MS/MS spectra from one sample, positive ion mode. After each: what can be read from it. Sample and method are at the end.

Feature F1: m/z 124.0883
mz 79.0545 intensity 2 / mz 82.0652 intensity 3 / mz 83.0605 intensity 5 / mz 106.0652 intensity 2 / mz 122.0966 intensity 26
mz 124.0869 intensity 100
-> Likely formula C6H9N3 ([M+H]+, ion C6H10N3+). Observed at 20.7 min.

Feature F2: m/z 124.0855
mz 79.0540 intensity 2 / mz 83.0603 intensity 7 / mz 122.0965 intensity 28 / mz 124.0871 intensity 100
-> Likely formula C6H9N3 ([M+H]+, ion C6H10N3+). Observed at 20.8 min.

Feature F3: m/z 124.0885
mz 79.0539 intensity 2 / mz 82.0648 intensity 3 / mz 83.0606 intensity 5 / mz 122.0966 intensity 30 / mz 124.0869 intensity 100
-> Ion formula probably C6H10N3+. Observed at 20.8 min.

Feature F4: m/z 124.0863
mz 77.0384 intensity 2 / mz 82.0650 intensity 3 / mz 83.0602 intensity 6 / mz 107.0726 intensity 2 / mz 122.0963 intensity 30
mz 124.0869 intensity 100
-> Likely formula C6H9N3 ([M+H]+, ion C6H10N3+). Observed at 20.8 min.

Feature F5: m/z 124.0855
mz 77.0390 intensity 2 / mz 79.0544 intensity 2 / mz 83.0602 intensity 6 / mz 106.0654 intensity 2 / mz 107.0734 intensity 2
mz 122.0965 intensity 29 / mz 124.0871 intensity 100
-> Low-mass fragments fit 83.0602 C4H7N2+, 79.0544 C6H7+, 77.0390 C6H5+. No confident formula. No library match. Observed at 20.8 min.

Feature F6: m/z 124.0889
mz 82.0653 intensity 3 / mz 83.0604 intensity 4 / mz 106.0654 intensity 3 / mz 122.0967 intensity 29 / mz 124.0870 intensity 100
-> Ion formula probably C6H10N3+. Observed at 20.9 min.

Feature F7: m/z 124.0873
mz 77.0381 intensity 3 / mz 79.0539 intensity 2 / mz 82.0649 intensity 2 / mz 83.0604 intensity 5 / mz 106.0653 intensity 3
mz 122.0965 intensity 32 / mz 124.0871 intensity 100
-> Ion formula probably C6H10N3+. Observed at 20.9 min.

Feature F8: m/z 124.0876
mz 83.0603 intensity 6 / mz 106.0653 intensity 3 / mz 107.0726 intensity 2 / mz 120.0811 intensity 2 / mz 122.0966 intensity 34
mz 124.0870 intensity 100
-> Ion formula probably C6H10N3+. This scan alone may not settle the call. Observed at 21.0 min.

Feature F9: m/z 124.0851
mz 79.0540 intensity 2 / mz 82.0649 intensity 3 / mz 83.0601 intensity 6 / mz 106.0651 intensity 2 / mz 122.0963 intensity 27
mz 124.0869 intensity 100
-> Likely formula C6H9N3 ([M+H]+, ion C6H10N3+). Observed at 21.0 min.

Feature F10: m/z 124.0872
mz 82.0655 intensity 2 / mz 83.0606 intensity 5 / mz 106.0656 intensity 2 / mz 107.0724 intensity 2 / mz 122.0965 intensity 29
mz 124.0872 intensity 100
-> Composition C6H10N3+; not identified further. This scan alone may not settle the call. Observed at 21.0 min.

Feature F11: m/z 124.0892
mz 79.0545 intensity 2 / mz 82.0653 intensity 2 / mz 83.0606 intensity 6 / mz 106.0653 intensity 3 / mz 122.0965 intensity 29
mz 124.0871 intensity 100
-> Low-mass fragments fit 79.0545 C6H7+. No confident formula. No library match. Observed at 21.1 min.

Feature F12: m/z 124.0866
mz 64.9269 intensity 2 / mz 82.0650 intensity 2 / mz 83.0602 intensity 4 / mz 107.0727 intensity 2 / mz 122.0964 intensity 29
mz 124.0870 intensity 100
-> Ion formula probably C6H10N3+. Observed at 21.1 min.

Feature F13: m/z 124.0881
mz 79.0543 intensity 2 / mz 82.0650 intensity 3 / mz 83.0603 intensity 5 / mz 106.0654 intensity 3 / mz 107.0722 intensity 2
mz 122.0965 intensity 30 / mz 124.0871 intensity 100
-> Low-mass fragments fit 83.0603 C4H7N2+, 82.0650 C5H8N+, 79.0543 C6H7+. No confident formula. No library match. Observed at 21.1 min.

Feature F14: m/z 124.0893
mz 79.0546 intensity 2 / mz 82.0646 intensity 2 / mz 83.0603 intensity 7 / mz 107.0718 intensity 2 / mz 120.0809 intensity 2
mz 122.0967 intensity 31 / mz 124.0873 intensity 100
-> Low-mass fragments fit 79.0546 C6H7+. No confident formula. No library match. Observed at 21.2 min.

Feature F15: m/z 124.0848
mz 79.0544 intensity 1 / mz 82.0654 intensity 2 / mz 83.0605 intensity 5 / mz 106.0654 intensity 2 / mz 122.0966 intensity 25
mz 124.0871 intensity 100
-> No confident formula. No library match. Observed at 21.3 min.

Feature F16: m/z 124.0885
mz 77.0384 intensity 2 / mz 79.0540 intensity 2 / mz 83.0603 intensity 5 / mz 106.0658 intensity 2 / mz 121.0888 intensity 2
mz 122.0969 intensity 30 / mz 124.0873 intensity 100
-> Low-mass fragments fit 83.0603 C4H7N2+, 79.0540 C6H7+, 77.0384 C6H5+. No confident formula. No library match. Observed at 21.3 min.

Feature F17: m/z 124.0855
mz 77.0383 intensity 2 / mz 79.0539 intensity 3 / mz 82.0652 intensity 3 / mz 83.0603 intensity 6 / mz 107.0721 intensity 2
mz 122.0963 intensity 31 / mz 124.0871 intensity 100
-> Low-mass fragments fit 83.0603 C4H7N2+, 82.0652 C5H8N+, 79.0539 C6H7+, 77.0383 C6H5+. No confident formula. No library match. Observed at 21.4 min.

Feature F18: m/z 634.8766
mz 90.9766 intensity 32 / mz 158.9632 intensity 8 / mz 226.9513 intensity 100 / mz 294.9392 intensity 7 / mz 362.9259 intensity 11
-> Likely inorganic or metal-containing ion. Observed at 21.4 min.

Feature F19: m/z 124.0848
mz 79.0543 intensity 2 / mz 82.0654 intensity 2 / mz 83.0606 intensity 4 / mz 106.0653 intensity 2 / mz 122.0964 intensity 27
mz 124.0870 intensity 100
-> No confident formula. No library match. Observed at 21.4 min.

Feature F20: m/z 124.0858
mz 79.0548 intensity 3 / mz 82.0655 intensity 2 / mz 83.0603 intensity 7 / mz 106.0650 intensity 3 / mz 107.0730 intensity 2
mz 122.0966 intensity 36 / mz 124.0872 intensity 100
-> Low-mass fragments fit 83.0603 C4H7N2+, 82.0655 C5H8N+, 79.0548 C6H7+. No confident formula. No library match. Observed at 21.4 min.

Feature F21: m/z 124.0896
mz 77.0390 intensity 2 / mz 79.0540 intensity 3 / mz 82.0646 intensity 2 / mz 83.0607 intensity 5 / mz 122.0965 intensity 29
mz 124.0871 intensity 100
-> Low-mass fragments fit 79.0540 C6H7+. No confident formula. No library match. Observed at 21.4 min.

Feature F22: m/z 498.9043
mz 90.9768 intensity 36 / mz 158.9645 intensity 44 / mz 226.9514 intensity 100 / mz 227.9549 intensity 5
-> Likely salt cluster ion: C7H3O10F6Na6+. Observed at 21.5 min.

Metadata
Source: Pseudo-nitzschia multistriata
Instrument: Bruker Daltonics maXis series
Study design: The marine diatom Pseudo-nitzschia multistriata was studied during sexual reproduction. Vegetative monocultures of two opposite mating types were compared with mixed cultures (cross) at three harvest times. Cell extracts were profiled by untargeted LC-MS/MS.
Material: cell pellet endo-metabolites
Medium: artificial sea water
Study: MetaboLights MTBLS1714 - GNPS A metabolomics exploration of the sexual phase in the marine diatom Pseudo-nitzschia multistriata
Keywords: GNPS Metabolomics MetaboLights
MassIVE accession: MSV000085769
